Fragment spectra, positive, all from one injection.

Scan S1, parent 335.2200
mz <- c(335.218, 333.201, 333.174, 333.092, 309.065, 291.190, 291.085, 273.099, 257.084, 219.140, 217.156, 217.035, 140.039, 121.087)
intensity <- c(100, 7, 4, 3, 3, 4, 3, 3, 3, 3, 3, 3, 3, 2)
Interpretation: Best ion formula, uncertain: C18H32NaO4+. A better scan would help confirm this. tR 6.2 min.

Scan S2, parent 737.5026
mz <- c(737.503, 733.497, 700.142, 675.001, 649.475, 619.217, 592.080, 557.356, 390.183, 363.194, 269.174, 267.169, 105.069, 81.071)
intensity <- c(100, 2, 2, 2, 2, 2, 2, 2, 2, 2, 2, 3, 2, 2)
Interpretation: Best ion formula, uncertain: C36H74NaO13+. Another ion of the same compound would help confirm this. tR 6.8 min.

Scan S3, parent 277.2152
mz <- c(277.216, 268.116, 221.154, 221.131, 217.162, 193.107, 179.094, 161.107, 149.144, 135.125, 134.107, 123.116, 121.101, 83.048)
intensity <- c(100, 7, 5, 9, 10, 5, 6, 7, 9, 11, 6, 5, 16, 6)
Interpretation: Ion formula C18H29O2+; adduct and structure open. A better scan would help confirm this. tR 6.8 min.

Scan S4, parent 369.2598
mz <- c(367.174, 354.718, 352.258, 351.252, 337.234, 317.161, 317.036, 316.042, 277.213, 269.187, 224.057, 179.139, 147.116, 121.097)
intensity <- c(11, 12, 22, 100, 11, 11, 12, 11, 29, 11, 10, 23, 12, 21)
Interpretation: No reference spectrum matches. Formula candidates: C19H38NaO5+ (score 0.13, explains 55%). Neutral losses: CH4O to 337.234. tR 6.9 min.

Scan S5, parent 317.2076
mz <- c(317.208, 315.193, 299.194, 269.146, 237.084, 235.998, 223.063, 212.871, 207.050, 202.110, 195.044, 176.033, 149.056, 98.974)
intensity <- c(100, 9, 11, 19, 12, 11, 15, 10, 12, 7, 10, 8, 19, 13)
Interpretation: Best ion formula, uncertain: C20H29O3+. A better scan would help confirm this. Some main peaks are unassigned, so the spectrum may be mixed. tR 6.9 min.

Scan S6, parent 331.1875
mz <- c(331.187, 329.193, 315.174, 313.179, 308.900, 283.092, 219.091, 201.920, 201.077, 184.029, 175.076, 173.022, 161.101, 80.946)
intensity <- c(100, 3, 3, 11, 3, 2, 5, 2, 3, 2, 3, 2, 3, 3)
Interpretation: Best ion formula, uncertain: C20H27O4+. A better scan would help confirm this. tR 6.9 min.

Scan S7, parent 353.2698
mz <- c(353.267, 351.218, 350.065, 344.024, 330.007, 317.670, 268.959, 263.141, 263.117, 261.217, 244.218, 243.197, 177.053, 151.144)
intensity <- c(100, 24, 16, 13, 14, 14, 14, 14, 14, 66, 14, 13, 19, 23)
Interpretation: Best ion formula, uncertain: C21H37O4+. A better scan would help confirm this. Some main peaks are unassigned, so the spectrum may be mixed. tR 6.7 min.

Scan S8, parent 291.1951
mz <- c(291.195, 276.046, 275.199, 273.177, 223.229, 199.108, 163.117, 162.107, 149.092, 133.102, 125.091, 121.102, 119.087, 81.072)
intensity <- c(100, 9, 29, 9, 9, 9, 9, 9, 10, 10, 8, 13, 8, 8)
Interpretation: Ion formula C18H27O3+; adduct and structure open. tR 6.5 min.

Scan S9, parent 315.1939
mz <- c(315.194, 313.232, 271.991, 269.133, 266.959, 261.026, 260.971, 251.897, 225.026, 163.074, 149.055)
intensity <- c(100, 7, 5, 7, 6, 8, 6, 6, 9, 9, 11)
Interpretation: Ion formula C18H28NaO3+; adduct and structure open. Another ion of the same compound would help confirm this. tR 6.5 min.

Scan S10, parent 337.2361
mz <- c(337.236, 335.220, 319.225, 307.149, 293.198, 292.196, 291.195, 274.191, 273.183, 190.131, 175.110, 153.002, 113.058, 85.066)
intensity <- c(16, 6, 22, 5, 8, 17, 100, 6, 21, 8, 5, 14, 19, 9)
assignment <- c("C20H33O4+ precursor", NA, "C20H31O3+ (H2O lost)", NA, NA, NA, "C18H27O3+ (C2H6O lost)", NA, "C18H25O2+ (C2H8O2 lost)", NA, "C12H15O+", NA, "C6H9O2+", "C5H9O+")
Interpretation: C20H33O4+; most likely C20H32O4 as [M+H]+. No structure assigned. tR 7.2 min.

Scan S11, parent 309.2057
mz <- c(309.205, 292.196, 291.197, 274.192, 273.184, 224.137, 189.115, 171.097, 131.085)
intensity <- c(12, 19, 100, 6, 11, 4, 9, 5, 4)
assignment <- c("C18H29O4+ precursor", NA, "C18H27O3+ (H2O lost)", NA, "C18H25O2+ (2 H2O lost)", NA, NA, NA, "C10H11+")
Interpretation: C18H29O4+; most likely C18H28O4 as [M+H]+. No structure assigned. tR 6.5 min.

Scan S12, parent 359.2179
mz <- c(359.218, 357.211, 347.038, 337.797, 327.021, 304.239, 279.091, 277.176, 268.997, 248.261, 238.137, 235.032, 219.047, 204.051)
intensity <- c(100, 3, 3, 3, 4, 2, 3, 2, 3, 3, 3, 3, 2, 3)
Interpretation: Best ion formula, uncertain: C22H31O4+. A better scan would help confirm this. tR 7.2 min.

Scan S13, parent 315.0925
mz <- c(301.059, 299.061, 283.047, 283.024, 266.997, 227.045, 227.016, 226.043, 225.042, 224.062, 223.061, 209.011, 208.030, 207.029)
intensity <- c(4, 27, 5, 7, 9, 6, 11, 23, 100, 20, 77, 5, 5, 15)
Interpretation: Reads as siloxane background ion. tR 6.6 min.

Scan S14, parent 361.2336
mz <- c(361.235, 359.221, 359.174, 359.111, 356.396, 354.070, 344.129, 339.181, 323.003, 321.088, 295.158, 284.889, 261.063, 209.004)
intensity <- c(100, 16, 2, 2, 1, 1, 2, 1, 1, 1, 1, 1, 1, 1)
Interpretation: Best ion formula, uncertain: C20H34NaO4+. A better scan would help confirm this. tR 7.2 min.

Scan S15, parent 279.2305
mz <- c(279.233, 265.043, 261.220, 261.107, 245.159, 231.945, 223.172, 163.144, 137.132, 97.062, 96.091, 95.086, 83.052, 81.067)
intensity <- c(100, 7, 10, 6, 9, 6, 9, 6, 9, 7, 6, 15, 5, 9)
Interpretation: Best ion formula, uncertain: C18H31O2+. tR 7.3 min.

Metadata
Organism or sample type: Citrus sinensis
Mass spectrometer: maXis 4G
Sample metadata: material: leaf; extract: ethanol (100%)
Title: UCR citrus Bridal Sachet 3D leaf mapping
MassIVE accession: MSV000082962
